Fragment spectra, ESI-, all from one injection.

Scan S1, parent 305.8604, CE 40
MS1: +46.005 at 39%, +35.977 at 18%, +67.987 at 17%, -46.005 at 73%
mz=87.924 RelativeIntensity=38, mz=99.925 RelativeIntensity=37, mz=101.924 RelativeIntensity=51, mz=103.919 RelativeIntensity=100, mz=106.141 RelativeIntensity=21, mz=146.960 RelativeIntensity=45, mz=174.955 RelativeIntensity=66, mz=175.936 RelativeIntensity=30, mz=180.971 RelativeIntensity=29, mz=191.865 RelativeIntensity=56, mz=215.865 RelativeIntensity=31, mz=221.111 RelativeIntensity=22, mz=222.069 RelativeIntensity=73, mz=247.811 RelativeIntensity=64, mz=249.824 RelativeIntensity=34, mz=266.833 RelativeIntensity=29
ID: Likely inorganic or metal-containing ion. Eluted at 90 s.

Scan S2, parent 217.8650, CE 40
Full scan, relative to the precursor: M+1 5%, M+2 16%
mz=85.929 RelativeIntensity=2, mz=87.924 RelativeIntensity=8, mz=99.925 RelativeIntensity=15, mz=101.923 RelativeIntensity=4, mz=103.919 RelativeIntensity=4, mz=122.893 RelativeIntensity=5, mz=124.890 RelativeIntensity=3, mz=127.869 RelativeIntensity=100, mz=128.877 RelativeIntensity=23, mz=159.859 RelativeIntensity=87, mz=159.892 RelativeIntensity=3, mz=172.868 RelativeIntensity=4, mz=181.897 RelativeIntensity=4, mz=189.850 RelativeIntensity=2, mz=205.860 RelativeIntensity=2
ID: Likely inorganic or metal-containing ion. Eluted at 90 s.

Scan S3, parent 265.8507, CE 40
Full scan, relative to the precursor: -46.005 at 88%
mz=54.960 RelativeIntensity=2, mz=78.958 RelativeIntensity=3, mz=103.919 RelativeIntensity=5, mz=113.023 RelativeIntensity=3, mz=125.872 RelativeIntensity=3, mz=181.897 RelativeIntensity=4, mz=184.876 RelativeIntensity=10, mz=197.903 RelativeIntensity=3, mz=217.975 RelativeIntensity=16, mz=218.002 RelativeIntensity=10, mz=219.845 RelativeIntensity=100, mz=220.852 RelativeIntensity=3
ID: Likely inorganic or metal-containing ion. Eluted at 90 s.

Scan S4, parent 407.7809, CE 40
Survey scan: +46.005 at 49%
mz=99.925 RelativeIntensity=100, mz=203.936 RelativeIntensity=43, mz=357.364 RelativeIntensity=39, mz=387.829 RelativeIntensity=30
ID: Likely inorganic or metal-containing ion. Eluted at 90 s.

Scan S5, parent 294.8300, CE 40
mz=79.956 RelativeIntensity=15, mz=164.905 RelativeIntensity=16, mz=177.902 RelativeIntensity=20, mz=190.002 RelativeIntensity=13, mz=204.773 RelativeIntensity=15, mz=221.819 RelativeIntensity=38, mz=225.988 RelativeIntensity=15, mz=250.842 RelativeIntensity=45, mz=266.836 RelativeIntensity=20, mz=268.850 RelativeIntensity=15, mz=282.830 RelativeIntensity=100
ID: Likely inorganic or metal-containing ion. The spectrum may be mixed. Eluted at 90 s.

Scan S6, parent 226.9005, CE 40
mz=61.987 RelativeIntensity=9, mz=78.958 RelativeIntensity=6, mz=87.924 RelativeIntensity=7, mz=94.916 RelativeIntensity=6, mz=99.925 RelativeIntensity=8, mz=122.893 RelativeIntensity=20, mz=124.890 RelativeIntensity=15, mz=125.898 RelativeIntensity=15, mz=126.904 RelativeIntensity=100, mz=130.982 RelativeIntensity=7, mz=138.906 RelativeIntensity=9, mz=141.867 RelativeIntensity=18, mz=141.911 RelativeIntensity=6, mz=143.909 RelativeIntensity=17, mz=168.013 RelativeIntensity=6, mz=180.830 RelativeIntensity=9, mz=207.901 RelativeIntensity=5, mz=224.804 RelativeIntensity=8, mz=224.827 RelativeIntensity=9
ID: Likely inorganic or metal-containing ion. The spectrum may be mixed. Eluted at 90 s.

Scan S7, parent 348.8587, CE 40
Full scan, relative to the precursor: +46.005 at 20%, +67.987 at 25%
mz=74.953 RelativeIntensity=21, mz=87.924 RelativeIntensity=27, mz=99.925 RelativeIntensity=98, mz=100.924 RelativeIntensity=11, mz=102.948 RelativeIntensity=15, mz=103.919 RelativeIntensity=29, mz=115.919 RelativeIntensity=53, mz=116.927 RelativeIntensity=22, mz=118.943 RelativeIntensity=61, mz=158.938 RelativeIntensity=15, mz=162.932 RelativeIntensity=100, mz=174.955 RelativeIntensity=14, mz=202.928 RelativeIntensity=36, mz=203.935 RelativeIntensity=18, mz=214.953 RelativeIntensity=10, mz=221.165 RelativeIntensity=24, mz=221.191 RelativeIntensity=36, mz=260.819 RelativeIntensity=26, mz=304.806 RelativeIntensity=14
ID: Likely inorganic or metal-containing ion. Eluted at 90 s.

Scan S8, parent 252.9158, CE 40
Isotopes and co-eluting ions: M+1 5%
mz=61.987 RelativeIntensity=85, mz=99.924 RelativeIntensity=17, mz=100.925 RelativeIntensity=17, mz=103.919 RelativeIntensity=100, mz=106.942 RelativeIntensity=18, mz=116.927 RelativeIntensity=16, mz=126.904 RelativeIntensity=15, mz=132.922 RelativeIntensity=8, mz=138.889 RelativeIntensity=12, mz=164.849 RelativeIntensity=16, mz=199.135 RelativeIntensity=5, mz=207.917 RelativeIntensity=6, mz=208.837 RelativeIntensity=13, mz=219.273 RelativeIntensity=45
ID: Likely inorganic or metal-containing ion. Eluted at 90 s.

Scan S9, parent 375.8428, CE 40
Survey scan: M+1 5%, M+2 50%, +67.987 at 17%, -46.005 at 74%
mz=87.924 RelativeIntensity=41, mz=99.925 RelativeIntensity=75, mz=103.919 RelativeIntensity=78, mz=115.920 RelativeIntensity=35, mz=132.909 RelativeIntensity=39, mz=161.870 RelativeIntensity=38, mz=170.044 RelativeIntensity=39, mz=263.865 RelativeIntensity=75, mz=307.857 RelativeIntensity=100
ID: Likely inorganic or metal-containing ion. Eluted at 90 s.

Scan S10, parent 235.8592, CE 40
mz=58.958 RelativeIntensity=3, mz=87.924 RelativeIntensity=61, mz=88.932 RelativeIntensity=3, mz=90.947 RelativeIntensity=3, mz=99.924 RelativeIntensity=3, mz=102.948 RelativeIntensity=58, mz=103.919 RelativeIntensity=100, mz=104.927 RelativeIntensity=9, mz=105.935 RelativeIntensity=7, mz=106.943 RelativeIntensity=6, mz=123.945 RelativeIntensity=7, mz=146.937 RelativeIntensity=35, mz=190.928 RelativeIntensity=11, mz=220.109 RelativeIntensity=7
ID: Likely inorganic or metal-containing ion. The spectrum may be mixed. Eluted at 90 s.

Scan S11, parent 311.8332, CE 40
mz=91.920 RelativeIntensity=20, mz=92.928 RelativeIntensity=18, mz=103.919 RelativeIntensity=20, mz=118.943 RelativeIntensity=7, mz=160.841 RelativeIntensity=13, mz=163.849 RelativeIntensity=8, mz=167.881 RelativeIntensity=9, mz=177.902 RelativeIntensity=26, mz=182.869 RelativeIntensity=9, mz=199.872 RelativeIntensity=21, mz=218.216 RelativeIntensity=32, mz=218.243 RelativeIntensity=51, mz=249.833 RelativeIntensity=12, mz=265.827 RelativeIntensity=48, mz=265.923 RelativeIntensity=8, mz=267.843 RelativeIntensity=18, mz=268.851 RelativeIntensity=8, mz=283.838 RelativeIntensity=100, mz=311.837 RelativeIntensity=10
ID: Likely inorganic or metal-containing ion. The spectrum may be mixed. Eluted at 91 s.

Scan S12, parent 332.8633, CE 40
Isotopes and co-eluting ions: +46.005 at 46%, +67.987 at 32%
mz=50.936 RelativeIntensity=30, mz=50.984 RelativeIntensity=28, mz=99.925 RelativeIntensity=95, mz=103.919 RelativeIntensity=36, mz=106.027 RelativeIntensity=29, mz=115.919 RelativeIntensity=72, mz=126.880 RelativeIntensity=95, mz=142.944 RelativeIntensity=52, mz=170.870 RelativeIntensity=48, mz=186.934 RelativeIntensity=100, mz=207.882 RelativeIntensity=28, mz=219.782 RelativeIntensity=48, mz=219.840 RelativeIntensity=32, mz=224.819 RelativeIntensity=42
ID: Likely inorganic or metal-containing ion. Eluted at 91 s.

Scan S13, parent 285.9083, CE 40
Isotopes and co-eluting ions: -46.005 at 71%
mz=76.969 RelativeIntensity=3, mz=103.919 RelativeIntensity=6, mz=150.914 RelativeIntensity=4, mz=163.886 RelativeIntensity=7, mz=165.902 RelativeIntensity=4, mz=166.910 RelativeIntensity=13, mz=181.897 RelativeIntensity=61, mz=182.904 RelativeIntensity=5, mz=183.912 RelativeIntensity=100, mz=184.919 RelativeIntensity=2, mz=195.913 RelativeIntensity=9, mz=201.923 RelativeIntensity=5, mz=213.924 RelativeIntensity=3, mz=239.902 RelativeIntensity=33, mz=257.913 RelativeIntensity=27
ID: Likely inorganic or metal-containing ion. Eluted at 91 s.

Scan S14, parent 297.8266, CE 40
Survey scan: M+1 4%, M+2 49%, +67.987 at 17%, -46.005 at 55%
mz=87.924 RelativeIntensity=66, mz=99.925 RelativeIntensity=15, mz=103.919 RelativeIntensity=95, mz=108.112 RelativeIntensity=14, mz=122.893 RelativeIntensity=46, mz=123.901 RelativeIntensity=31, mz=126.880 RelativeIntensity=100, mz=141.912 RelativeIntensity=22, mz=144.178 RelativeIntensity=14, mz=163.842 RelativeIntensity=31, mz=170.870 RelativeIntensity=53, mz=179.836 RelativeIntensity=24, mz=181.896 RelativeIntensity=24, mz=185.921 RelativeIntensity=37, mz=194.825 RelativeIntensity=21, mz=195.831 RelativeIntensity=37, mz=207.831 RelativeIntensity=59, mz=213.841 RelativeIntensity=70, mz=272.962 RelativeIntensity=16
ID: Likely inorganic or metal-containing ion. Eluted at 91 s.

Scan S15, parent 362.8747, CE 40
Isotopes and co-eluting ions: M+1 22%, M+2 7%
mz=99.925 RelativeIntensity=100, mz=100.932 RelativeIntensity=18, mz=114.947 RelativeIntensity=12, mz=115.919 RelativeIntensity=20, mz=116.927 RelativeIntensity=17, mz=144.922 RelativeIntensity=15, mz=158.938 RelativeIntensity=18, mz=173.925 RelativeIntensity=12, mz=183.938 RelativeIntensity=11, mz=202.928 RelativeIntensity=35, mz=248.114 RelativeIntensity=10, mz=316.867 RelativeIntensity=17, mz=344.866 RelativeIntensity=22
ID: Likely inorganic or metal-containing ion. Eluted at 91 s.

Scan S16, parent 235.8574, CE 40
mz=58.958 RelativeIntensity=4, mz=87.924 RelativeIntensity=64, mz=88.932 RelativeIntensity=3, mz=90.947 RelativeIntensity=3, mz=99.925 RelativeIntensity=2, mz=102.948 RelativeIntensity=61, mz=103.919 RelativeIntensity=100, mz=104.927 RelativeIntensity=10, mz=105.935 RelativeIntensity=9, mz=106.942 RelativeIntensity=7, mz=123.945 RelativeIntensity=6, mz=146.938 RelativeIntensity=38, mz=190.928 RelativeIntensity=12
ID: Likely inorganic or metal-containing ion. The spectrum may be mixed. Eluted at 91 s.

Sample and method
Sample origin: Edwardsiella tarda
Acquired on: Agilent 6470A
Treatment: exogenous L-arginine
Medium: M9 minimal medium
Strain: ATCC 15947
Time: 5 h
Material: Bacterial cells
This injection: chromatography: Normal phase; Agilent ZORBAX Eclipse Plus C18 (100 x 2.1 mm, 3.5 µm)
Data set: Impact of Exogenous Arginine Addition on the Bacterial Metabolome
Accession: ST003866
